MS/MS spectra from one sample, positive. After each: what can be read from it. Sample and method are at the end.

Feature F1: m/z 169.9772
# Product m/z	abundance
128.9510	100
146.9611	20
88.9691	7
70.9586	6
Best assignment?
Reads as inorganic or metal-containing ion. Confidence 0.80. It comes off at 1279 s.

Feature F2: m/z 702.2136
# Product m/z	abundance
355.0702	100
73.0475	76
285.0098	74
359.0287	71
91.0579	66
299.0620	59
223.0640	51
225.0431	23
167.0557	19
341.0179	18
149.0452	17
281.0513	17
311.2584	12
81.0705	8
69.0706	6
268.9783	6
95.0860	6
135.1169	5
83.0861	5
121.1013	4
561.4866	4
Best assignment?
By mass alone: 149.0452 C5H9O5+, 95.0860 C7H11+, 81.0705 C6H9+, 69.0706 C5H9+. Formula: undetermined. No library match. It comes off at 1367 s.

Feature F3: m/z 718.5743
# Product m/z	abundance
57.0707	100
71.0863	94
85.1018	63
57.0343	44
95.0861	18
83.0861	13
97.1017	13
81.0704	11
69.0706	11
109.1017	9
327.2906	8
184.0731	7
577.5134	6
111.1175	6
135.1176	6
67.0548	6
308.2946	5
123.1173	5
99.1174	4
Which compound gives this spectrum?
Best ion formula, uncertain: C40H81NO7P+. Class: Glycerophospholipids. Confidence 0.80. It comes off at 1311 s.
Peaks: 57.0343 C3H5O+ | 57.0707 C4H9+ | 67.0548 C5H7+ | 69.0706 C5H9+ | 71.0863 C5H11+ | 81.0704 C6H9+ | 83.0861 C6H11+ | 85.1018 C6H13+ | 95.0861 C7H11+ | 97.1017 C7H13+ | 99.1174 C7H15+ | 109.1017 C8H13+ | 111.1175 C8H15+ | 123.1173 C9H15+ | 135.1176 C10H15+ | 327.2906 C20H39O3+

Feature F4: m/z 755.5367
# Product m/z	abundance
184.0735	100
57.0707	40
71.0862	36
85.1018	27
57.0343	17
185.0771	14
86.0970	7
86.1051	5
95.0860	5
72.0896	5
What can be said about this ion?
By mass alone: 95.0860 C7H11+, 86.0970 C5H12N+, 85.1018 C6H13+, 71.0862 C5H11+. Formula: undetermined. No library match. It comes off at 1320 s.

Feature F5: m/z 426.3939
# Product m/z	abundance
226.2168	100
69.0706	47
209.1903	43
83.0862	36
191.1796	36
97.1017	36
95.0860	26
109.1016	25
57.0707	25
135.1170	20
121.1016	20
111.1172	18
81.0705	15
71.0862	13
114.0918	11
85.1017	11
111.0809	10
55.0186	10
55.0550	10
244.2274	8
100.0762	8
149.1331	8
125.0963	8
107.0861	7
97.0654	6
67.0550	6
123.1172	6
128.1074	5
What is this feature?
[M+H]+ of C26H51NO3; a weak lead is [(3R)-1-amino-1-oxotetradecan-3-yl] dodecanoate, CCCCCCCCCCCC(=O)OC(CCCCCCCCCCC)CC(N)=O or something close to it. Confidence 0.50. It comes off at 1393 s.
Candidates for C26H51NO3 [M+H]+, with the chance of each: [(3R)-1-amino-1-oxotetradecan-3-yl] dodecanoate, CCCCCCCCCCCC(=O)OC(CCCCCCCCCCC)CC(N)=O: 0.26 | something else: 0.74
Peaks: 55.0186 C3H3O+ | 55.0550 C4H7+ | 57.0707 C4H9+ | 67.0550 C5H7+ | 69.0706 C5H9+ | 71.0862 C5H11+ | 81.0705 C6H9+ | 83.0862 C6H11+ | 85.1017 C6H13+ | 95.0860 C7H11+ | 97.0654 C6H9O+ | 97.1017 C7H13+ | 100.0762 C5H10NO+ | 107.0861 C8H11+ | 109.1016 C8H13+ | 111.0809 C7H11O+ | 111.1172 C8H15+ | 114.0918 C6H12NO+ | 121.1016 C9H13+ | 123.1172 C9H15+ | 125.0963 C8H13O+ | 128.1074 C7H14NO+ | 135.1170 C10H15+ | 149.1331 C11H17+ | 191.1796 C14H23+ | 209.1903 C14H25O+ | 226.2168 C14H28NO+ | 244.2274 C14H30NO2+

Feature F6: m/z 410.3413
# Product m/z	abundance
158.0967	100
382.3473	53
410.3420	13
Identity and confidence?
Best ion formula, uncertain: C28H44NO+. Confidence 0.51. It comes off at 1344 s.
Candidates for C28H43NO [M+H]+, with the chance of each: CC=C(C)C(=O)Nc1ccc(C2CCC(C3CCC(CCCCC)CC3)CC2)cc1: 0.20 | C=CC(=O)Nc1ccc(C2CCC(C3CCC(CCCCC)CC3)CC2)cc1CC: 0.04 | 1-hexadecyl-3,9-dihydro-2H-indeno[2,1-b]pyridin-4-one, CCCCCCCCCCCCCCCCN1CCC(=O)C2=C1Cc1ccccc12: 0.04 | CCCCCC1CCC(C2CCC(c3ccc(NC(=O)C=C(C)C)cc3)CC2)CC1: 0.03 | something else: 0.69
Peaks: 158.0967 C11H12N+ | 382.3473 C27H44N+ (CO lost) | 410.3420 C28H44NO+ precursor

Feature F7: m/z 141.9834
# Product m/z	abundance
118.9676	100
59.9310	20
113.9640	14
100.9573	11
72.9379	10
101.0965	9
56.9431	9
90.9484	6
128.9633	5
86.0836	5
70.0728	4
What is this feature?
Reads as inorganic or metal-containing ion. Confidence 0.80. It comes off at 1365 s.

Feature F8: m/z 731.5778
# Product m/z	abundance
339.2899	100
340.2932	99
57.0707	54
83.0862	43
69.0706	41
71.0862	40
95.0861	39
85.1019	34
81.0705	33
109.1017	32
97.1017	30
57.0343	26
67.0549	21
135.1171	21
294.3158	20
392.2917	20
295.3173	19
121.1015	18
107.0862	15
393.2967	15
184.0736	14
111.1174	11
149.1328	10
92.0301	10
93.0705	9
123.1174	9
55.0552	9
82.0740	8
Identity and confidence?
The ion is C41H81NO7P+. Class: Glycerophospholipids. The selected precursor is its M+1 isotope peak. Confidence 0.98. It comes off at 1338 s.

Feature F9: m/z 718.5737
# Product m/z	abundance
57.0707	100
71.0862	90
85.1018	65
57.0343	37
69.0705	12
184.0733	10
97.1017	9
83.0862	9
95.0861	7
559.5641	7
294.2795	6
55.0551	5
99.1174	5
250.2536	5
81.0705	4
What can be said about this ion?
Best ion formula, uncertain: C40H81NO7P+. Confidence 0.80. It comes off at 1383 s.
Peaks: 55.0551 C4H7+ | 57.0343 C3H5O+ | 57.0707 C4H9+ | 69.0705 C5H9+ | 71.0862 C5H11+ | 81.0705 C6H9+ | 83.0862 C6H11+ | 85.1018 C6H13+ | 95.0861 C7H11+ | 97.1017 C7H13+ | 99.1174 C7H15+ | 184.0733 C5H15NO4P+ | 250.2536 C17H32N+ | 294.2795 C19H36NO+

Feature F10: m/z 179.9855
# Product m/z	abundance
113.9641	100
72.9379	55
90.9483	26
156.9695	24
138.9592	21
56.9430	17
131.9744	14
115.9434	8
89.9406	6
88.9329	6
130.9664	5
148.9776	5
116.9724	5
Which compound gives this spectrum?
Reads as iron adduct ion (FeC5H6N3O+). Confidence 0.94. It comes off at 1354 s.

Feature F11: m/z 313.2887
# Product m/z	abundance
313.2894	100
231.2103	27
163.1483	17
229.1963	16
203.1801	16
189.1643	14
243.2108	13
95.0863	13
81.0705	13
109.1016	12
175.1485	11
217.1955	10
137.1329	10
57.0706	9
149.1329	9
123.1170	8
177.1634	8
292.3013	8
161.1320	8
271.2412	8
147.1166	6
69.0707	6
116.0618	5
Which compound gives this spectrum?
Best ion formula, uncertain: C23H37+. Confidence 0.73. It comes off at 1307 s.
Peaks: 57.0706 C4H9+ | 69.0707 C5H9+ | 81.0705 C6H9+ | 95.0863 C7H11+ | 109.1016 C8H13+ | 116.0618 C9H8+• | 123.1170 C9H15+ | 137.1329 C10H17+ | 147.1166 C11H15+ | 149.1329 C11H17+ | 163.1483 C12H19+ | 175.1485 C13H19+ | 189.1643 C14H21+ | 203.1801 C15H23+ | 217.1955 C16H25+ (C7H12 lost) | 229.1963 C17H25+ (C6H12 lost) | 243.2108 C18H27+ (C5H10 lost) | 313.2894 C23H37+ precursor

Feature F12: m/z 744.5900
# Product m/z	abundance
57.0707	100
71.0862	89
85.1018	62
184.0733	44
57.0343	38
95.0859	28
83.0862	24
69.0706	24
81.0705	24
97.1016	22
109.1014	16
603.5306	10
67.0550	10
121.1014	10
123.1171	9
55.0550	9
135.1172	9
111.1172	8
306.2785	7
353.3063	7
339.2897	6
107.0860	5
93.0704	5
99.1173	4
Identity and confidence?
Likely formula C42H82NO7P ([M+H]+, ion C42H83NO7P+). Confidence 0.82. It comes off at 1365 s.
Peaks: 55.0550 C4H7+ | 57.0343 C3H5O+ | 57.0707 C4H9+ | 67.0550 C5H7+ | 69.0706 C5H9+ | 71.0862 C5H11+ | 81.0705 C6H9+ | 83.0862 C6H11+ | 85.1018 C6H13+ | 93.0704 C7H9+ | 95.0859 C7H11+ | 97.1016 C7H13+ | 99.1173 C7H15+ | 107.0860 C8H11+ | 109.1014 C8H13+ | 111.1172 C8H15+ | 121.1014 C9H13+ | 123.1171 C9H15+ | 135.1172 C10H15+ | 184.0733 C5H15NO4P+ | 353.3063 C22H41O3+

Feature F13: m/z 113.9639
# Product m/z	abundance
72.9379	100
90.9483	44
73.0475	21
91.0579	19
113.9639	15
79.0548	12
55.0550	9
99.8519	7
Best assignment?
Reads as iron adduct ion (FeC2H4NO+). Confidence 0.97. It comes off at 1402 s.

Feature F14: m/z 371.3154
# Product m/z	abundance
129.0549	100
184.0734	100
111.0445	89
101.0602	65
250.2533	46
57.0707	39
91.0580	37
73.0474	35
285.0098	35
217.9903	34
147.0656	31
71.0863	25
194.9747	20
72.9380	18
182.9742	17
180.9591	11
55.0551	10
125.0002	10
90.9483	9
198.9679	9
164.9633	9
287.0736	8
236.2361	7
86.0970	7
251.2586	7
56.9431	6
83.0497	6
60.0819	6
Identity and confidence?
By mass alone: 147.0656 C6H11O4+, 129.0549 C6H9O3+, 111.0445 C6H7O2+, 101.0602 C5H9O2+, 86.0970 C5H12N+, 83.0497 C5H7O+, 71.0863 C5H11+. Formula: undetermined. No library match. It comes off at 1317 s.

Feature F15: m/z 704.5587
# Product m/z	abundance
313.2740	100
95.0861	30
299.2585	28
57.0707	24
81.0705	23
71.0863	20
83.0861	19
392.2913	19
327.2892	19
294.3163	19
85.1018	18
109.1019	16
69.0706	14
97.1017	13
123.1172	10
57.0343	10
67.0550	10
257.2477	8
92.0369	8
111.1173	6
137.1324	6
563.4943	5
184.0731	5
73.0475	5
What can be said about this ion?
The ion is C39H79NO7P+. Confidence 0.96. It comes off at 1337 s.
Peaks: 57.0343 C3H5O+ | 57.0707 C4H9+ | 67.0550 C5H7+ | 69.0706 C5H9+ | 71.0863 C5H11+ | 81.0705 C6H9+ | 83.0861 C6H11+ | 85.1018 C6H13+ | 95.0861 C7H11+ | 97.1017 C7H13+ | 109.1019 C8H13+ | 111.1173 C8H15+ | 123.1172 C9H15+ | 137.1324 C10H17+ | 184.0731 C5H15NO4P+ | 257.2477 C16H33O2+ | 294.3163 C20H40N+ | 299.2585 C18H35O3+

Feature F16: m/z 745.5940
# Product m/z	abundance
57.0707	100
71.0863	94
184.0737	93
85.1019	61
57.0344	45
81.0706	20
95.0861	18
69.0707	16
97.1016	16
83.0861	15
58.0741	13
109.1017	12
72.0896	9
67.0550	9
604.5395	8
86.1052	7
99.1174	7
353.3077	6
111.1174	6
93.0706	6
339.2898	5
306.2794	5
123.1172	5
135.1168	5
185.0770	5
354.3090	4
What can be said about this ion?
By mass alone: 123.1172 C9H15+, 111.1174 C8H15+, 109.1017 C8H13+, 99.1174 C7H15+, 97.1016 C7H13+, 95.0861 C7H11+, 93.0706 C7H9+, 85.1019 C6H13+, 83.0861 C6H11+, 81.0706 C6H9+, 71.0863 C5H11+, 67.0550 C5H7+. Formula: undetermined. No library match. It comes off at 1349 s.

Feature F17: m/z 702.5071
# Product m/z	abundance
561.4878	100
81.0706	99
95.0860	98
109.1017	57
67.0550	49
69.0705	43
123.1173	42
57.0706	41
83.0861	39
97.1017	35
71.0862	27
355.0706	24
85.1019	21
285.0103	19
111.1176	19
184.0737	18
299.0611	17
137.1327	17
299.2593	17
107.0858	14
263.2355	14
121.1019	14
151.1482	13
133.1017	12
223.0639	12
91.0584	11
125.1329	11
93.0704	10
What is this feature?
The ion is C38H73NO8P+. Confidence 1.00. It comes off at 1339 s.
Peaks: 57.0706 C4H9+ | 67.0550 C5H7+ | 69.0705 C5H9+ | 71.0862 C5H11+ | 81.0706 C6H9+ | 83.0861 C6H11+ | 85.1019 C6H13+ | 93.0704 C7H9+ | 95.0860 C7H11+ | 97.1017 C7H13+ | 107.0858 C8H11+ | 109.1017 C8H13+ | 111.1176 C8H15+ | 121.1019 C9H13+ | 123.1173 C9H15+ | 125.1329 C9H17+ | 133.1017 C10H13+ | 137.1327 C10H17+ | 151.1482 C11H19+ | 184.0737 C5H15NO4P+ | 223.0639 C14H9NO2+• | 299.2593 C18H35O3+

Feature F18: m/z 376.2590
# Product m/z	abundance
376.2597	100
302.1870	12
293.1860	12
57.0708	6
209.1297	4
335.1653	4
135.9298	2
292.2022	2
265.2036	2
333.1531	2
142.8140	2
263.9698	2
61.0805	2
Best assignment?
[M+H]+ of C21H33N3O3; a weak lead is CC(C)(C)C(=O)Nc1cc(NC(=O)C(C)(C)C)cc(NC(=O)C(C)(C)C)c1 or something close to it. It comes off at 1329 s.

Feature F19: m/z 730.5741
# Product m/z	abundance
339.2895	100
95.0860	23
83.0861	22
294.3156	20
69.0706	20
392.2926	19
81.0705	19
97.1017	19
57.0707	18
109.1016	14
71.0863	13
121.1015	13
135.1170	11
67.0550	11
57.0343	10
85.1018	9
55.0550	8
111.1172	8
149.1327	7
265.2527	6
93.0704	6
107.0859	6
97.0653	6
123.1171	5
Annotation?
The ion is C41H81NO7P+. Confidence 1.00. It comes off at 1351 s.
Peaks: 55.0550 C4H7+ | 57.0343 C3H5O+ | 57.0707 C4H9+ | 67.0550 C5H7+ | 69.0706 C5H9+ | 71.0863 C5H11+ | 81.0705 C6H9+ | 83.0861 C6H11+ | 85.1018 C6H13+ | 93.0704 C7H9+ | 95.0860 C7H11+ | 97.0653 C6H9O+ | 97.1017 C7H13+ | 107.0859 C8H11+ | 109.1016 C8H13+ | 111.1172 C8H15+ | 121.1015 C9H13+ | 123.1171 C9H15+ | 135.1170 C10H15+ | 149.1327 C11H17+ | 265.2527 C18H33O+ | 392.2926 C24H40O4+•

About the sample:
Species: Caenorhabditis elegans
MS platform: Q Exactive HF
Preparation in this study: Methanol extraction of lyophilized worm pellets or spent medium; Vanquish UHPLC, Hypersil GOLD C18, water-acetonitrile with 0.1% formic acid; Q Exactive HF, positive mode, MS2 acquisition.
Material: spent medium (exo-metabolome)
Genotype: glo-1 null mutant
Method: MS2 acquisition: top5
Title: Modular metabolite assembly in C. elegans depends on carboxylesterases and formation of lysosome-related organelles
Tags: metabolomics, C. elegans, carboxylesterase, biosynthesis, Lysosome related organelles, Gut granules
